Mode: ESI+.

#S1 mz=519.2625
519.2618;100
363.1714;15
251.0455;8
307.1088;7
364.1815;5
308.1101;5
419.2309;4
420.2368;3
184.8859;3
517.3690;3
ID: Best ion formula, uncertain: C24H40N4NaO5S+. Another ion of the same compound would help confirm this. Retention 498 s.

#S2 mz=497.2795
497.2783;100 <C28H43NaO4P+ precursor>
441.2190;25 <C24H35NaO4P+ (loss of C4H8)>
442.2110;5
ID: [M+Na]+ of C28H43O4P; best candidate, uncertain: bis(2,4-ditert-butylphenyl) hydrogen phosphate, CC(C)(C)c1ccc(OP(=O)(O)Oc2ccc(C(C)(C)C)cc2C(C)(C)C)c(C(C)(C)C)c1. Another ion of the same compound would help confirm this. Retention 498 s.

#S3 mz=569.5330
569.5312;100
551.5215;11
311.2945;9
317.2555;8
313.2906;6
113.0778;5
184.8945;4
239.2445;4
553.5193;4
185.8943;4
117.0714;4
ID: Best ion formula, uncertain: C39H69O2+. This scan alone may not settle the call. Retention 503 s.

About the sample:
Mass spectrometer: maXis
This injection: run type: blank
Dataset: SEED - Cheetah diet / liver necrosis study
Tags: cheetah, liver, diet, food, fecal
